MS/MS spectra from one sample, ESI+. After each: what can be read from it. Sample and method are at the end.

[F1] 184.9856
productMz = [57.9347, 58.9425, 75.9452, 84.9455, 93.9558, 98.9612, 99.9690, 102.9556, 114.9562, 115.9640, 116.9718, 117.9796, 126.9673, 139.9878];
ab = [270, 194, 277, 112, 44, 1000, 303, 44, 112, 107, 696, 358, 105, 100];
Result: Likely inorganic or metal-containing ion. Retention time: 1055 s.

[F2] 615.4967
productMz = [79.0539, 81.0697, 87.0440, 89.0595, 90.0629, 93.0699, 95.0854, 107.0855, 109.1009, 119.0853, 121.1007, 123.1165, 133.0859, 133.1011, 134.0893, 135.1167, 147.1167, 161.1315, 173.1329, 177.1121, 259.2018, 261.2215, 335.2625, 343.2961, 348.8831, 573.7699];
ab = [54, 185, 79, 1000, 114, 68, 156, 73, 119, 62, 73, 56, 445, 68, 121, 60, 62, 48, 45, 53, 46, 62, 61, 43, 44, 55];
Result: Best ion formula, uncertain: C37H68NaO5+. Retention time: 1076 s.
Peaks: 343.2961 C22H40NaO+; 261.2215 C18H29O+; 173.1329 C13H17+; 161.1315 C12H17+; 147.1167 C11H15+; 135.1167 C10H15+; 133.1011 C10H13+; 123.1165 C9H15+; 121.1007 C9H13+; 119.0853 C9H11+; 109.1009 C8H13+; 107.0855 C8H11+; 95.0854 C7H11+; 93.0699 C7H9+; 87.0440 C4H7O2+; 81.0697 C6H9+; 79.0539 C6H7+

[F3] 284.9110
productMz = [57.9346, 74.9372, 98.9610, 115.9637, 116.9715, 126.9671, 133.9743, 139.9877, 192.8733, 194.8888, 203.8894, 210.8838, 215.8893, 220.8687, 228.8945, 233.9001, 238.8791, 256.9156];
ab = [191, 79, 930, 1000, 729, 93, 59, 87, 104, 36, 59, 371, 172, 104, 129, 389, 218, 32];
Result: Likely inorganic or metal-containing ion. Retention time: 1077 s.

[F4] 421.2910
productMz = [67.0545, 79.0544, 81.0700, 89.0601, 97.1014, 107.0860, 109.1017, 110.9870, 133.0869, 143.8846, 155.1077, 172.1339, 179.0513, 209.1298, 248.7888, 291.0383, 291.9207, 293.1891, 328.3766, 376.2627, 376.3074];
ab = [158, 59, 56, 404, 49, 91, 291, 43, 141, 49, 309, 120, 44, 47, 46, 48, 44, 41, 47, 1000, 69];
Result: By mass alone: 89.0601 C4H9O2+, 81.0700 C6H9+, 79.0544 C6H7+, 67.0545 C5H7+. Commonly read as 89.0601 (polyethylene glycol unit), though other structures fit. Formula: undetermined. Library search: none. Retention time: 1064 s.

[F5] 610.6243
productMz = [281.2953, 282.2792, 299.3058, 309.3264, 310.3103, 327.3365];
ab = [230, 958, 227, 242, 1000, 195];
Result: Ranked ion formulas (unconfirmed): C38H80N3O2+ 0.83. If right, neutral C38H79N3O2, [M+H]+. If C38H80N3O2+: fragments: 327.3365 C20H43N2O+, 310.3103 C20H40NO+, 309.3264 C20H41N2+, 299.3058 C18H39N2O+, 282.2792 C18H36NO+, 281.2953 C18H37N2+. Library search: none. Retention time: 1064 s.

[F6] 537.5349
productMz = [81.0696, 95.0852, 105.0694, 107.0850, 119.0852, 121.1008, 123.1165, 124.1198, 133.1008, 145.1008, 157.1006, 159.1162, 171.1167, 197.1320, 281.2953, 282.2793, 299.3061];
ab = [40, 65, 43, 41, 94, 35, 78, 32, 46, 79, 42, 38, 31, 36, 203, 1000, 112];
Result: Likely formula C34H68N2O2 ([M+H]+, ion C34H69N2O2+). Class: Fatty Acyls. Retention time: 1069 s.
Peaks: 299.3061 C18H39N2O+; 282.2793 C18H36NO+; 281.2953 C18H37N2+; 157.1006 C12H13+; 145.1008 C11H13+; 133.1008 C10H13+; 123.1165 C9H15+; 119.0852 C9H11+; 107.0850 C8H11+; 105.0694 C8H9+; 95.0852 C7H11+; 81.0696 C6H9+
Ranked candidates for C34H68N2O2 [M+H]+: N-[2-(hexadecanoylamino)ethyl]hexadecanamide, CCCCCCCCCCCCCCCC(=O)NCCNC(=O)CCCCCCCCCCCCCCC: 0.47; not listed: 0.53

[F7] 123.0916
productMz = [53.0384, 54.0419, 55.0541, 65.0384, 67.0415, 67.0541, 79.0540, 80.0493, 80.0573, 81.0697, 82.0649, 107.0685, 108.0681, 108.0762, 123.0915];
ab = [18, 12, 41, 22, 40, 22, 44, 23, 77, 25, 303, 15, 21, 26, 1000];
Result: Ranked ion formulas (unconfirmed): C7H11N2+ 0.59. If right, neutral C7H10N2, [M+H]+. If C7H11N2+: assigned ions: 82.0649 C5H8N+, 81.0697 C6H9+, 80.0493 C5H6N+, 79.0540 C6H7+, 67.0541 C5H7+, 65.0384 C5H5+, 55.0541 C4H7+, 53.0384 C4H5+. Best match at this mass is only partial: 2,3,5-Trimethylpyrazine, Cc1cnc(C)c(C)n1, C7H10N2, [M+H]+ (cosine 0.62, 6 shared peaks). Retention time: 1081 s.

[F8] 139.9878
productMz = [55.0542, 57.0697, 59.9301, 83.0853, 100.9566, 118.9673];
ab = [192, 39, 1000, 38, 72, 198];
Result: Likely inorganic or metal-containing ion. This scan alone may not settle the call. Retention time: 1068 s.

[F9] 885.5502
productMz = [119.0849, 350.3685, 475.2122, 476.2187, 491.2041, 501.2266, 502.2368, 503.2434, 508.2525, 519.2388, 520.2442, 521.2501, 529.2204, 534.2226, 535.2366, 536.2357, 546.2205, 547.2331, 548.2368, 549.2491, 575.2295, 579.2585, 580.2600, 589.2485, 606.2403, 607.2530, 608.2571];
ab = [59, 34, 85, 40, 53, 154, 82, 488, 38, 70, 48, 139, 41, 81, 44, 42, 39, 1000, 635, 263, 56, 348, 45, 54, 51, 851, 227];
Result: Best ion formula, uncertain: C55H73N4O6+. Retention time: 1043 s.
Peaks: 607.2530 C35H35N4O6+; 579.2585 C34H35N4O5+; 549.2491 C33H33N4O4+; 547.2331 C33H31N4O4+; 521.2501 C29H35N3O6+•; 520.2442 C29H34N3O6+; 519.2388 C32H31N4O3+; 502.2368 C34H32NO3+; 119.0849 C9H11+
Ranked candidates for C55H72N4O6 [M+H]+: Pheophytin-b, C=Cc1c(C)c2cc3nc(c4c5[nH]c(cc6nc(cc1[nH]2)C(C=O)=C6CC)c(C)c5C(=O)C4C(=O)OC)C(CCC(=O)OCC=C(C)CCCC(C)CCCC(C)CCCC(C)C)C3C: 0.48; not listed: 0.52

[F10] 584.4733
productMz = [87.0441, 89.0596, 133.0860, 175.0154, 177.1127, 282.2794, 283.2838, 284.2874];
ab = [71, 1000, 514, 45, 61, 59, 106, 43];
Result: [M+NH4]+ of C30H62O9; a weak lead is CCCCCCCCCCCCCCOCCOCCOCCOCCOCCOCCOCCOCCO or something close to it. Class: Organooxygen compounds. Retention time: 1064 s.
Peaks: 282.2794 C18H36NO+; 177.1127 C8H17O4+; 133.0860 C6H13O3+; 89.0596 C4H9O2+; 87.0441 C4H7O2+
Ranked candidates for C30H62O9 [M+NH4]+: CCCCCCCCCCCCCCOCCOCCOCCOCCOCCOCCOCCOCCO: 0.58; CCCCCCCCCCCCOCC(C)OCC(C)OCCOCCOCCOCCOCCOCCO: 0.06; not listed: 0.36

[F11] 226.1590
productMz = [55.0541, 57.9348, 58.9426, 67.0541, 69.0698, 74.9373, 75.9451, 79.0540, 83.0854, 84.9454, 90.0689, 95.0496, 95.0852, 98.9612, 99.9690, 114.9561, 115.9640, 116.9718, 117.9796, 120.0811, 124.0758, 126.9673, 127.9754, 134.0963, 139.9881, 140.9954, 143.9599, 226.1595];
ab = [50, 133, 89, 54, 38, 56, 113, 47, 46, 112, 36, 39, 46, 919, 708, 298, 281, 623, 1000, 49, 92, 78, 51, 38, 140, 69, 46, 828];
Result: By mass alone: 67.0541 C5H7+, 55.0541 C4H7+. Formula: undetermined. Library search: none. Retention time: 1067 s.

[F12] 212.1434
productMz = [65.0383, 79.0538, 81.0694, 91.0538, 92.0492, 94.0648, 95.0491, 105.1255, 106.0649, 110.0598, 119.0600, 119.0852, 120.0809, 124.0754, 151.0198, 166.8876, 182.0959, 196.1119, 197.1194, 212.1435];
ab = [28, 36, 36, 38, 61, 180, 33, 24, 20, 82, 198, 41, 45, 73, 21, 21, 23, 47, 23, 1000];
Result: Best ion formula, uncertain: C15H18N+. Retention time: 1069 s.
Peaks: 212.1435 C15H18N+ precursor; 197.1194 C14H15N+•; 196.1119 C14H14N+ loss of CH4; 182.0959 C13H12N+ loss of C2H6; 120.0809 C8H10N+ loss of C7H8; 119.0852 C9H11+ loss of C6H7N; 106.0649 C7H8N+; 94.0648 C6H8N+; 92.0492 C6H6N+; 91.0538 C7H7+; 81.0694 C6H9+; 79.0538 C6H7+; 65.0383 C5H5+

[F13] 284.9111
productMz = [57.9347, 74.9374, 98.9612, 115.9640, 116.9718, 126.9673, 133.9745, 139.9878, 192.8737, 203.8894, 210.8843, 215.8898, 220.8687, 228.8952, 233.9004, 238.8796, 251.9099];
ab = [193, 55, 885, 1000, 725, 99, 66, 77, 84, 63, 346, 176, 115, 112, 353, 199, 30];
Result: Likely inorganic or metal-containing ion. Retention time: 1056 s.

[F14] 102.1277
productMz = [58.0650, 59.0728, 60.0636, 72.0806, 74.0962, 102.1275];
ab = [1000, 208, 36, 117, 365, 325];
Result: Tentatively Triethylamine, CCN(CC)CC (C6H15N, [M+H]+). Class: Organonitrogen compounds. Retention time: 1048 s.
Peaks: 102.1275 C6H16N+ precursor; 74.0962 C4H12N+ loss of C2H4; 72.0806 C4H10N+ loss of C2H6; 58.0650 C3H8N+ loss of C3H8
Ranked candidates for C6H15N [M+H]+: Triethylamine, CCN(CC)CC: 0.61; not listed: 0.39

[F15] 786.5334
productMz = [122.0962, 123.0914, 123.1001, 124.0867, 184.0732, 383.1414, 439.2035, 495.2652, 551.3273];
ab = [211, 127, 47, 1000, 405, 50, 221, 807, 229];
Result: By mass alone: 124.0867 C6H10N3+, 123.0914 C7H11N2+, 122.0962 C8H12N+. Formula: undetermined. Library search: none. Retention time: 1074 s.

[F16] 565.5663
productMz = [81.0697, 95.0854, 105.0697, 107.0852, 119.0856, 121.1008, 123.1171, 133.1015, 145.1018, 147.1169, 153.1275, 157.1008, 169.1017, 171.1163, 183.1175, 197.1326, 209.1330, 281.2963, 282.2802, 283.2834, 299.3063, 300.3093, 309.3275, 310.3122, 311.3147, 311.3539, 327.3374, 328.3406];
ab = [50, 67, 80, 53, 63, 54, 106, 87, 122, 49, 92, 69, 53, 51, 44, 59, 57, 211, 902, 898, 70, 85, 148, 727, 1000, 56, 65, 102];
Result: The ion is C36H73N2O2+. Retention time: 1067 s.

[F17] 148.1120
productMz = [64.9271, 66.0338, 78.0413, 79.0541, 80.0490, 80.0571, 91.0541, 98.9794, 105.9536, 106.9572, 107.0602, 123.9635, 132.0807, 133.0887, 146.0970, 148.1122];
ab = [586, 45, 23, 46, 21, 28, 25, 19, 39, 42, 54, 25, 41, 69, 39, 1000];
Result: Best ion formula, uncertain: C10H14N+. This spectrum alone may not be enough to confirm it. Retention time: 1064 s.

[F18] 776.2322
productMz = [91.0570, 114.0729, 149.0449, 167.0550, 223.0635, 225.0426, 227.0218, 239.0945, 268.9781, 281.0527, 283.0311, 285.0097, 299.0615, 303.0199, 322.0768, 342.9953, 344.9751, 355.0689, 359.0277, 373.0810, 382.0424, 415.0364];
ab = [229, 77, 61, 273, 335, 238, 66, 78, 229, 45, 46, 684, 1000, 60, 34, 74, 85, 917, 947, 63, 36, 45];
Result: Likely siloxane background ion. Retention time: 1047 s.

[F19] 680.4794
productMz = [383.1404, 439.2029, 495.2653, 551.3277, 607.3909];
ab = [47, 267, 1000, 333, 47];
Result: [M+NH4]+ of C42H63O4P; a weak lead is Tris(2,4-di-tert-butylphenyl)phosphate, CC(C)(C)c1ccc(OP(=O)(Oc2ccc(C(C)(C)C)cc2C(C)(C)C)Oc2ccc(C(C)(C)C)cc2C(C)(C)C)c(C(C)(C)C)c1 or something close to it. Retention time: 1071 s.
Peaks: 607.3909 C38H56O4P+ loss of C4H11N; 551.3277 C34H48O4P+; 495.2653 C30H40O4P+; 439.2029 C26H32O4P+; 383.1404 C22H24O4P+
Ranked candidates for C42H63O4P [M+NH4]+: Tris(2,4-di-tert-butylphenyl)phosphate, CC(C)(C)c1ccc(OP(=O)(Oc2ccc(C(C)(C)C)cc2C(C)(C)C)Oc2ccc(C(C)(C)C)cc2C(C)(C)C)c(C(C)(C)C)c1: 0.46; tris(3,5-ditert-butylphenyl) phosphate, CC(C)(C)c1cc(OP(=O)(Oc2cc(C(C)(C)C)cc(C(C)(C)C)c2)Oc2cc(C(C)(C)C)cc(C(C)(C)C)c2)cc(C(C)(C)C)c1: 0.03; not listed: 0.51

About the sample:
Source: Piper
Instrument: Orbitrap ID-X
Preparation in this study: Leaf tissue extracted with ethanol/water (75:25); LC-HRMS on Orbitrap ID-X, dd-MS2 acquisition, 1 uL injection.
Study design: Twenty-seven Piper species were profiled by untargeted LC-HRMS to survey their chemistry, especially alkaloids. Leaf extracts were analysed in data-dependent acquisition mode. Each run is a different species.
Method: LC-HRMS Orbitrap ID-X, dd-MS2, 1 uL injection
Extract: ethanol/water 75:25
Material: leaf
Title: Piper Plants LC-HRMS Screening
Tags: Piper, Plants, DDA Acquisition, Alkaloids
